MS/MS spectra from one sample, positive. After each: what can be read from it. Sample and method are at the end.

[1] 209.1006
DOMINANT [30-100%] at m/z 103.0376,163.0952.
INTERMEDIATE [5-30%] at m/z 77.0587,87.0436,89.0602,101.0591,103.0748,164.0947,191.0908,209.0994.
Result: C8H17O6+; most likely C8H16O6 as [M+H]+. No structure assigned. (p = 0.79). Retention 2.2 min.
Peak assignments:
  77.0587 = C3H9O2+
  87.0436 = C4H7O2+
  101.0591 = C5H9O2+
  103.0376 = C4H7O3+
  103.0748 = C5H11O2+
  163.0952 = C7H15O4+ loss of CH2O2
  191.0908 = C8H15O5+ loss of H2O
  209.0994 = C8H17O6+ (precursor)

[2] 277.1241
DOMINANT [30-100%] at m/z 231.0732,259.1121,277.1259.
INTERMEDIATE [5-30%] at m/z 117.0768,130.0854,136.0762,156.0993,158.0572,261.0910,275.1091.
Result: Mass differences fit H2O to 259.1121. Retention 2.4 min.

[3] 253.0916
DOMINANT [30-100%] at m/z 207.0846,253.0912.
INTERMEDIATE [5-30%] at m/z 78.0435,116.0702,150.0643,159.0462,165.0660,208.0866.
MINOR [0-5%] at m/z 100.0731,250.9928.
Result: Mass differences fit CH2O2 to 207.0846. By mass alone: 116.0702 C5H10NO2+. Retention 2.6 min.

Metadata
Organism: Homo sapiens
Mass spectrometer: maXis
Preparation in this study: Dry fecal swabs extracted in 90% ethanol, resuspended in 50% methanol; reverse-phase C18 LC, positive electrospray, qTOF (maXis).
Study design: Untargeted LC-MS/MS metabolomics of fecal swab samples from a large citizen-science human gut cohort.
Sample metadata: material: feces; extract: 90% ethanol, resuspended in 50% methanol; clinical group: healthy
Dataset: AmericanGut3K dataset
Tags: Fecal
